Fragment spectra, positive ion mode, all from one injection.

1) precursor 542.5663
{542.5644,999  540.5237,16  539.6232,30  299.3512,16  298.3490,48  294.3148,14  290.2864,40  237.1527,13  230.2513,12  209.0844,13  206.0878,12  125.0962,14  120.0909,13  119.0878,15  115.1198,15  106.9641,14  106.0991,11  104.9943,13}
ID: Ion formula probably C38H72N+. Eluted at 9.6 min.

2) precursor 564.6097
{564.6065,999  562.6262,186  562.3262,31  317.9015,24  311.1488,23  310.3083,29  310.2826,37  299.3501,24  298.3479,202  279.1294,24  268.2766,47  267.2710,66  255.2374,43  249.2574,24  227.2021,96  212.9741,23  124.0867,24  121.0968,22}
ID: By mass alone: 124.0867 C6H10N3+, 121.0968 C4H13N2O2+. Eluted at 9.4 min.

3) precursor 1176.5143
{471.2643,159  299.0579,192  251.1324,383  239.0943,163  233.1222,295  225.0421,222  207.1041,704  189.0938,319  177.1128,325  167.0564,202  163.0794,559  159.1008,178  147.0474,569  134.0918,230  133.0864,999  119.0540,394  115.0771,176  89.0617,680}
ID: By mass alone: 133.0864 C6H13O3+. Eluted at 9.8 min.

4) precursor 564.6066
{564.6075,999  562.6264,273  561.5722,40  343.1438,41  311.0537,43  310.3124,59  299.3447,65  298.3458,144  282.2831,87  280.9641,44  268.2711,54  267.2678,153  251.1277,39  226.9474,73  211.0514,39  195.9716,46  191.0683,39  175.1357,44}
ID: Composition C38H78NO+; not identified further. This scan alone may not settle the call. Eluted at 9.9 min.

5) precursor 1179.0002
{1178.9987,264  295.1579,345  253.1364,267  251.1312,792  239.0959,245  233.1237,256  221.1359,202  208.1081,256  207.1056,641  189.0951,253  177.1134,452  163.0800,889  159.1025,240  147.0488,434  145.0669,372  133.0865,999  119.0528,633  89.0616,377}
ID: By mass alone: 159.1025 C8H15O3+, 133.0865 C6H13O3+. Eluted at 9.8 min.

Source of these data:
Organism: Homo sapiens
Mass spectrometer: maXis
Preparation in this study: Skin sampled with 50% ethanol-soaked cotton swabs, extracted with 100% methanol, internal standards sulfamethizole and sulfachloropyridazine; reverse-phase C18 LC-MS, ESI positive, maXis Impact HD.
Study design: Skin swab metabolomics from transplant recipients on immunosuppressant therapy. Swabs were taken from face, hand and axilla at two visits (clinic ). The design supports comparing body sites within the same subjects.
This injection: extract: methanol 100%; method: reverse phase C18, ESI positive, maXis Impact HD; time: lab visit; clinical group: transplant recipients, chronic illness; material: hand skin swab; treatment: immunosuppressant therapy after organ transplant; side: Right
Study: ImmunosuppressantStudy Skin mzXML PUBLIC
